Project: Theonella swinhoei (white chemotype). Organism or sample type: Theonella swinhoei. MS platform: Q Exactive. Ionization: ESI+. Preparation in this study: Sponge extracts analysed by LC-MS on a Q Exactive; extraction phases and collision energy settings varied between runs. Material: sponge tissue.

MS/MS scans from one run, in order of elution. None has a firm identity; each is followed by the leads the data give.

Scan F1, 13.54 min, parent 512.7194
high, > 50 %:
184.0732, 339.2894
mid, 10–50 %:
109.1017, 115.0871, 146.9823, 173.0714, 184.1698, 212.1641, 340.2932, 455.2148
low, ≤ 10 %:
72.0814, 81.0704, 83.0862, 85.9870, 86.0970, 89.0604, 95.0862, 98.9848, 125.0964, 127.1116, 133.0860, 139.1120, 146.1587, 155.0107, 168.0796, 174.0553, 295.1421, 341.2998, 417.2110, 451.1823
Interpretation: By mass alone: 125.0964 C8H13O+, 115.0871 C5H11N2O+, 109.1017 C8H13+, 95.0862 C7H11+, 89.0604 C4H9O2+, 86.0970 C5H12N+, 81.0704 C6H9+, 72.0814 C4H10N+.

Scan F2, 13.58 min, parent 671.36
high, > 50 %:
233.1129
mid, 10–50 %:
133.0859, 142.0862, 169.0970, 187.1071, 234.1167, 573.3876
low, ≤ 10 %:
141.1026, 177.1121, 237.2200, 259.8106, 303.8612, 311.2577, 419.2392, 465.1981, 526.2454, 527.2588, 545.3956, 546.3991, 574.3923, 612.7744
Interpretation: By mass alone: 142.0862 C7H12NO2+, 133.0859 C6H13O3+.

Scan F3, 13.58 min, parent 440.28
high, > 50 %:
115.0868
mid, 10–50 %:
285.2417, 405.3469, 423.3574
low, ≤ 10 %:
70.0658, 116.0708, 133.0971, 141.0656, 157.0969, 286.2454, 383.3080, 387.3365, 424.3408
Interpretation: By mass alone: 115.0868 C5H11N2O+, 70.0658 C4H8N+.

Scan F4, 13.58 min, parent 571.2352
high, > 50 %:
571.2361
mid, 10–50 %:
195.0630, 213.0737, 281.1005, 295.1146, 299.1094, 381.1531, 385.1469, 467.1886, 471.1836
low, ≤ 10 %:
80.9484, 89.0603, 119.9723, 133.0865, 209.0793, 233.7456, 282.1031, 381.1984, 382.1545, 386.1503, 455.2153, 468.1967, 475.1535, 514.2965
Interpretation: By mass alone: 133.0865 C6H13O3+, 89.0603 C4H9O2+.

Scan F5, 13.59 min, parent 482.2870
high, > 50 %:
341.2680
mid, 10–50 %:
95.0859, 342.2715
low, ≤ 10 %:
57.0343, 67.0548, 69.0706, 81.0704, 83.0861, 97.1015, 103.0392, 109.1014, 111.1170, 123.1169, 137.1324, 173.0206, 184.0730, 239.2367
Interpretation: By mass alone: 123.1169 C9H15+, 109.1014 C8H13+, 95.0859 C7H11+, 83.0861 C6H11+, 81.0704 C6H9+, 69.0706 C5H9+.

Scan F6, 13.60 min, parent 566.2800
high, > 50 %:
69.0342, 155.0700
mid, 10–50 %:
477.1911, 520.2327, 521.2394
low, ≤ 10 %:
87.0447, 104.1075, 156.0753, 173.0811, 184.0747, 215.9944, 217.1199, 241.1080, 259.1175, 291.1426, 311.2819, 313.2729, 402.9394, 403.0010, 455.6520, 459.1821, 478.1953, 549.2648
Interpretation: By mass alone: 104.1075 C5H14NO+, 87.0447 C4H7O2+, 69.0342 C4H5O+.

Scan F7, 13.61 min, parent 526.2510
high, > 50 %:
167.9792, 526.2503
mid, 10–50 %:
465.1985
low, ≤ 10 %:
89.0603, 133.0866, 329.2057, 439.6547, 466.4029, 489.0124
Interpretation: By mass alone: 133.0866 C6H13O3+, 89.0603 C4H9O2+.

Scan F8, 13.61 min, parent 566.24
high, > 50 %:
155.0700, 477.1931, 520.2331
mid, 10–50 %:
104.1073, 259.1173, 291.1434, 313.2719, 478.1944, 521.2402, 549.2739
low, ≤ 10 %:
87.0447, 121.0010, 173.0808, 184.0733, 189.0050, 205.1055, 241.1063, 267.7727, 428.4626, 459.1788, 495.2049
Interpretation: By mass alone: 104.1073 C5H14NO+, 87.0447 C4H7O2+.
